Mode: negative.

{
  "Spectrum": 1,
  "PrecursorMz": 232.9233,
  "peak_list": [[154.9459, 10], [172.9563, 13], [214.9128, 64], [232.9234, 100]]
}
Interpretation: Likely inorganic or metal-containing ion. tR 2.2 min. Collision energy 30.

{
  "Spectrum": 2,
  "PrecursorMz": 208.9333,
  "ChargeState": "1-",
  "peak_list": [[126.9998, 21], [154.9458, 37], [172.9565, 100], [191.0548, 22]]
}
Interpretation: Ion formula C7H4Cl3O-; adduct and structure open. A better scan would help confirm this. tR 2.2 min. Collision energy 30.
Peak assignments: m/z 172.9565 C7H3Cl2O- (loss of HCl)

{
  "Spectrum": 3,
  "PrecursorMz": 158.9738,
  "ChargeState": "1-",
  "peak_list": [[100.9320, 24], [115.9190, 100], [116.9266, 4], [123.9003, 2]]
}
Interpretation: Likely inorganic or metal-containing ion. tR 2.2 min. Collision energy 30.

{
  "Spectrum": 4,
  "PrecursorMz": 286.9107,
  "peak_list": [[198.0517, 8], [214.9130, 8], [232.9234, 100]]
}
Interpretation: Likely metal adduct ion. tR 2.2 min. Collision energy 30.

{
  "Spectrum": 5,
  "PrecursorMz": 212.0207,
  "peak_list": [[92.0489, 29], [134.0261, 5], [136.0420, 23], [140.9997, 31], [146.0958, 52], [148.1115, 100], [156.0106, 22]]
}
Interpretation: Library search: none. No formula scored well. The spectrum may be mixed. tR 2.2 min. Collision energy 30.

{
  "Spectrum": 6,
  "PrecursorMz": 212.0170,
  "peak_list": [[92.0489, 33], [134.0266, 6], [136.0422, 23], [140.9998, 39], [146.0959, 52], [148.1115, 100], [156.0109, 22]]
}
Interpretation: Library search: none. No formula scored well. The spectrum may be mixed. tR 2.2 min. Collision energy 30.

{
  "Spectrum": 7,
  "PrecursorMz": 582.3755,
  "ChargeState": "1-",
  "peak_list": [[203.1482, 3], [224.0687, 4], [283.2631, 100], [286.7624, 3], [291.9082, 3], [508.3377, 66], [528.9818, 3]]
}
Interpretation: A weak lead: LPC 18:0, C26H54NO7P, [M+CH3COO]-. tR 2.2 min. Collision energy 30.
Peak assignments: m/z 508.3377 C25H51NO7P- (loss of C3H6O2); m/z 283.2631 C18H35O2-; m/z 224.0687 C7H15NO5P-

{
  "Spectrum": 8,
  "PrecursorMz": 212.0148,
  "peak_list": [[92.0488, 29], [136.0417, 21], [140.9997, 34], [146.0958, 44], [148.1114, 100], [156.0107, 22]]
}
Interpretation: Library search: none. No formula scored well. The spectrum may be mixed. tR 2.2 min. Collision energy 30.

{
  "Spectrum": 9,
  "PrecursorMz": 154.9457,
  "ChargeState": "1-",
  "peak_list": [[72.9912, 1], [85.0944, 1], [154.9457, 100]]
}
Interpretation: Ion formula probably C7HCl2-. Possibly formed in the source. tR 2.3 min. Collision energy 30.

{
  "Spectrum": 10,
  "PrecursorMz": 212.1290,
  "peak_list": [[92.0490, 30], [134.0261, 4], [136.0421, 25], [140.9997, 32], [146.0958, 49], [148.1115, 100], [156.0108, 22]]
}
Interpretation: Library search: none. No formula scored well. The spectrum may be mixed. tR 2.3 min. Collision energy 30.

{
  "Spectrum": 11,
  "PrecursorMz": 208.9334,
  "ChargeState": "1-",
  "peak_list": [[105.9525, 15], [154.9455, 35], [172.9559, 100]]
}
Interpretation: Ion formula C7H4Cl3O-; adduct and structure open. A better scan would help confirm this. tR 2.3 min. Collision energy 30.
Peak assignments: m/z 172.9559 C7H3Cl2O- (loss of HCl)

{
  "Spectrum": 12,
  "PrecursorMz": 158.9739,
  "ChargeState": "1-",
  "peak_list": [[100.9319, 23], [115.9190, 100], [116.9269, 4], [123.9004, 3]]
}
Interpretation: Likely inorganic or metal-containing ion. tR 2.3 min. Collision energy 30.

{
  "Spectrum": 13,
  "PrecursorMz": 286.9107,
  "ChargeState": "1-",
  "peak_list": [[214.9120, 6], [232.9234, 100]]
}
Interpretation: Likely metal adduct ion. tR 2.3 min. Collision energy 30.

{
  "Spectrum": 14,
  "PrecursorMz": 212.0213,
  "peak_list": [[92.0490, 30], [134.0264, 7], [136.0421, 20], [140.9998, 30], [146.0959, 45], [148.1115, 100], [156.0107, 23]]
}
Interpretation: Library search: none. No formula scored well. The spectrum may be mixed. tR 2.3 min. Collision energy 30.

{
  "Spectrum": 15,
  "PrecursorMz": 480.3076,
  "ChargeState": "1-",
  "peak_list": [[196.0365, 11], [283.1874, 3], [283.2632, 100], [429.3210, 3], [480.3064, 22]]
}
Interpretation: Likely the lipid LPE 18:0 (C23H48NO7P, [M-H]-). tR 2.3 min. Collision energy 30.
Peak assignments: m/z 480.3064 precursor; m/z 283.2632 C18H35O2-; m/z 196.0365 C5H11NO5P-

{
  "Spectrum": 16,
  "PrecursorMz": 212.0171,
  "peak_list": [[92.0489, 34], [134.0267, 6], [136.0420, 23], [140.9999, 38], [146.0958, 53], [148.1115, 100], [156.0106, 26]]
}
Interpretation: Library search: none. No formula scored well. The spectrum may be mixed. tR 2.3 min. Collision energy 30.

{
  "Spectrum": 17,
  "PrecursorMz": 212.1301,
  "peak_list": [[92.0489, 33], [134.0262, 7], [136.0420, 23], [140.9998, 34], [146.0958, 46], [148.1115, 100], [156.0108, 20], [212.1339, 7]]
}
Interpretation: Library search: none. No formula scored well. The spectrum may be mixed. tR 2.3 min. Collision energy 30.

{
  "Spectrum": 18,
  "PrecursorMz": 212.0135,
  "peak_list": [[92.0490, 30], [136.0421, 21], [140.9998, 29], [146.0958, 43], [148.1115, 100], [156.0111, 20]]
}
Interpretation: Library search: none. No formula scored well. The spectrum may be mixed. tR 2.3 min. Collision energy 30.

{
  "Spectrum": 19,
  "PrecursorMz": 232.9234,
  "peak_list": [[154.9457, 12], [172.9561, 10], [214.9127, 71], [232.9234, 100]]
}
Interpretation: Likely inorganic or metal-containing ion. tR 2.3 min. Collision energy 30.

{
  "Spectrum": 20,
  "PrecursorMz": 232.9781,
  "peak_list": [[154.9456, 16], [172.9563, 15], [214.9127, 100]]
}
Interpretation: Likely inorganic or metal-containing ion. The spectrum may be mixed. tR 2.3 min. Collision energy 30.

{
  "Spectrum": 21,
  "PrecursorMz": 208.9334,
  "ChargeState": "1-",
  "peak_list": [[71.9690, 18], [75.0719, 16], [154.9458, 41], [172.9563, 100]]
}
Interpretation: Ion formula C7H4Cl3O-; adduct and structure open. A better scan would help confirm this. tR 2.3 min. Collision energy 30.
Peak assignments: m/z 172.9563 C7H3Cl2O- (loss of HCl)

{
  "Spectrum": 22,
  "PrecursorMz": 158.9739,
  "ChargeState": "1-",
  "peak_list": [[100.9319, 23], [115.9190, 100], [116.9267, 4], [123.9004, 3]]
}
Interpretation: Likely inorganic or metal-containing ion. tR 2.3 min. Collision energy 30.

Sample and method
Sample origin: Homo sapiens
Acquired on: Thermo Q Exactive Plus Orbitrap
Study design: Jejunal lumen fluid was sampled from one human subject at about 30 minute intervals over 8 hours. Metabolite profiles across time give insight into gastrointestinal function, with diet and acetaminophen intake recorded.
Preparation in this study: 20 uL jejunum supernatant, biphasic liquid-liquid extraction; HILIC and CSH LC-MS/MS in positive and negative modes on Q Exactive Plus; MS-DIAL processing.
Sample: method: CSH, negative mode; material: jejunum lumen supernatant; time: time point 7; factor: Time point 7
Data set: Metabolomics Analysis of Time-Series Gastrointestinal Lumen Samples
